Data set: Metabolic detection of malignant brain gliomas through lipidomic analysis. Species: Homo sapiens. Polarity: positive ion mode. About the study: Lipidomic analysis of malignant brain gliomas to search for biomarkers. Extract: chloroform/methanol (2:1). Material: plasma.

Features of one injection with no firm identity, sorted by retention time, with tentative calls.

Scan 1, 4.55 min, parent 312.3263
312.3267 100 C20H42NO+ precursor
60.0452 14 C2H6NO+
57.0708 6 C4H9+
71.0862 4 C5H11+
85.1018 3 C6H13+
59.0611 2
91.9292 1
107.9676 1
103.0759 1
95.0864 1 C7H11+
91.0548 1
88.1127 1 C5H14N+
272.2780 1
83.0862 1 C6H11+
73.0289 1
90.9780 1
60.0817 1 C3H10N+
74.0971 1 C4H12N+
ID: Tentatively N-octadecylacetamide, CCCCCCCCCCCCCCCCCCNC(C)=O or a related isomer (C20H41NO, [M+H]+). Estimated probability 0.67.
Candidates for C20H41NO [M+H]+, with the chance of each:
  N-octadecylacetamide, CCCCCCCCCCCCCCCCCCNC(C)=O 67%
  none of these 33%

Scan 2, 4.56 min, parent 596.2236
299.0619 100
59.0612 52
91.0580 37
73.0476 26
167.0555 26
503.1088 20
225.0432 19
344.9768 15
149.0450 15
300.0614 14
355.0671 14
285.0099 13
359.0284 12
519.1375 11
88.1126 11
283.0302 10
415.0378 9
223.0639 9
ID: Likely siloxane background ion. Estimated probability 0.95.

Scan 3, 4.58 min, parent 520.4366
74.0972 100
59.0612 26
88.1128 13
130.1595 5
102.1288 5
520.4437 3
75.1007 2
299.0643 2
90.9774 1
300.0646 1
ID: Fragments with one fitting formula: 130.1595 C8H20N+, 88.1128 C5H14N+, 74.0972 C4H12N+, 59.0612 C2H7N2+.
